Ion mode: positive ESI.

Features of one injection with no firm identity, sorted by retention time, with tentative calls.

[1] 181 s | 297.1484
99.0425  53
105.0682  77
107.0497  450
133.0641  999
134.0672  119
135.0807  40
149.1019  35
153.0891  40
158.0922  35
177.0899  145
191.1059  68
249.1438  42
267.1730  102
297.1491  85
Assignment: The ion is C19H21O3+. A better scan would help confirm this. Estimated probability 0.93.
Fragment ions: 297.1491 C19H21O3+ precursor; 191.1059 C12H15O2+; 177.0899 C11H13O2+; 133.0641 C9H9O+; 107.0497 C7H7O+

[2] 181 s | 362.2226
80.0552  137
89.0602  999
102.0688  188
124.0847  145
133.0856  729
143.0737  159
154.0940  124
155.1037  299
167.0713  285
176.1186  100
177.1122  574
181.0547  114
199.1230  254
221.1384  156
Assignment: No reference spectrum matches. No confident formula. By mass alone: 89.0602 C4H9O2+.

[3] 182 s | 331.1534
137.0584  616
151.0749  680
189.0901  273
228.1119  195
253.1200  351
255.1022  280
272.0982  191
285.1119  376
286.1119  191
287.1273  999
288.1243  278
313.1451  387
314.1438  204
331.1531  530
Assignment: C19H23O5+; most likely C19H22O5 as [M+H]+. No structure assigned.

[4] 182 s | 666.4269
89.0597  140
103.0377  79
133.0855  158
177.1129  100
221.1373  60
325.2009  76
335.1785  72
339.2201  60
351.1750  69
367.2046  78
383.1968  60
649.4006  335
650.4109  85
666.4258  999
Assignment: Ion formula probably C29H64NO15+. A better scan would help confirm this. Estimated probability 0.79.
Fragment ions: 666.4258 C29H64NO15+ precursor; 649.4006 C29H61O15+ (loss of NH3); 339.2201 C22H29NO2+•; 335.1785 C26H23+; 325.2009 C18H29O5+; 221.1373 C10H21O5+; 177.1129 C8H17O4+; 133.0855 C6H13O3+; 89.0597 C4H9O2+

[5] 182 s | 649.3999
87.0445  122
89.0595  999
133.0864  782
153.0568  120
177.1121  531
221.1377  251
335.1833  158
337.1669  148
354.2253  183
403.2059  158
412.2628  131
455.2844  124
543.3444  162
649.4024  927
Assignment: Ion formula probably C29H61O15+. Another ion of the same compound would help confirm this. Estimated probability 0.76.
Fragment ions: 649.4024 C29H61O15+ precursor; 455.2844 C21H43O10+; 335.1833 C19H27O5+; 221.1377 C10H21O5+; 177.1121 C8H17O4+; 133.0864 C6H13O3+; 89.0595 C4H9O2+; 87.0445 C4H7O2+

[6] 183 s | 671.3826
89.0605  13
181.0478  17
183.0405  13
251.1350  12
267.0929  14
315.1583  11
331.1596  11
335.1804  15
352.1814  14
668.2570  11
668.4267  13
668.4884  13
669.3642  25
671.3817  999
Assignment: Ion formula probably C29H60NaO15+. Another ion of the same compound would help confirm this.

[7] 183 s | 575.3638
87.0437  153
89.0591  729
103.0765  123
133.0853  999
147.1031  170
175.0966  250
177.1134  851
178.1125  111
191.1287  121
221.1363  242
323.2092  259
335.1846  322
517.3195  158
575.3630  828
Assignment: C26H55O13+; most likely C26H54O13 as [M+H]+. No structure assigned. Estimated probability 0.72.
Fragment ions: 575.3630 C26H55O13+ precursor; 517.3195 C23H49O12+ (loss of C3H6O); 175.0966 C8H15O4+; 133.0853 C6H13O3+; 89.0591 C4H9O2+; 87.0437 C4H7O2+

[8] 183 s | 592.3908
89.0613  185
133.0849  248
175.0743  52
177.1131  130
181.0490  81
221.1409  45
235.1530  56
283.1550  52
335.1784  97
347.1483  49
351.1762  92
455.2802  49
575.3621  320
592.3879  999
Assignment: Ion formula probably C26H58NO13+. A better scan would help confirm this.
